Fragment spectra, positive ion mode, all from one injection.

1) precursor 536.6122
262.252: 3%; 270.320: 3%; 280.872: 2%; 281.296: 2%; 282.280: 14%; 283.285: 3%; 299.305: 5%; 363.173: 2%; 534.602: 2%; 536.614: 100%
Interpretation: Best ion formula, uncertain: C37H78N+. RT = 652 s

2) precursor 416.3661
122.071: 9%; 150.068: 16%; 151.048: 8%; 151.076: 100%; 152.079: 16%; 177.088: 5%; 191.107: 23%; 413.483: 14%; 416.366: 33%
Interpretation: Fragments with one fitting formula: 151.076 C9H11O2+. Tentative formulas, best first: C24H51NO2P+, score 0.08. RT = 653 s

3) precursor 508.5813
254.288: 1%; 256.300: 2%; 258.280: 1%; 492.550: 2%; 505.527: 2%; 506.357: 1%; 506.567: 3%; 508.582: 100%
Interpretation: The ion is C35H74N+. A better scan would help confirm this. RT = 655 s

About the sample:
Source given for the study: food metagenome
MS platform: maXis
Method: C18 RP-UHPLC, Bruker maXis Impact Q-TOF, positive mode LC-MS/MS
Material: food and beverage
Extract: ethanol
Data set: Global Foodomics dataset 3500
Keywords: food
